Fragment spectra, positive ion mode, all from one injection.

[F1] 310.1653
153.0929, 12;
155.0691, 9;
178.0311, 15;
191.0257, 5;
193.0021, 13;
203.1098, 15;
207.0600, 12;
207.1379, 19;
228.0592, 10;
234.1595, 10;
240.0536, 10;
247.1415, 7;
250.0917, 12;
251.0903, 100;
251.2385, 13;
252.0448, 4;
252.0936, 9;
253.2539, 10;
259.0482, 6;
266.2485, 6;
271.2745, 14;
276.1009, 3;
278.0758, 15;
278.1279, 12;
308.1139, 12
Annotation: Neutral losses: C3H9N to 251.0903. Best ion formula, uncertain: C16H24NO5+. Eluted at 2.3 min.

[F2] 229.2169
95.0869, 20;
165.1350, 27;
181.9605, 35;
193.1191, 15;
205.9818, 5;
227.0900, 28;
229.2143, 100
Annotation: The ion is C14H29O2+. This scan alone may not settle the call. Eluted at 2.8 min.

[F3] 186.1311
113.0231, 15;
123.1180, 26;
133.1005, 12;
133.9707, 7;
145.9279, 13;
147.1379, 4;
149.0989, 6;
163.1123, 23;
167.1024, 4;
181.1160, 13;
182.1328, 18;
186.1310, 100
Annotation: Unknown. Eluted at 3.6 min.

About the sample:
Source: Homo sapiens
Mass spectrometer: maXis
Study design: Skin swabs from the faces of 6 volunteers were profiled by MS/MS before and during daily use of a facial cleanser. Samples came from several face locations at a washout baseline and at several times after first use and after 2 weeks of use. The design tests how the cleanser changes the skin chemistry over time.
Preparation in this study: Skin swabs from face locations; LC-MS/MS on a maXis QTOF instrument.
Treatment: Colgate facial cleanser
Material: facial skin swab
Time: day 14, 84 hours after use
Dataset: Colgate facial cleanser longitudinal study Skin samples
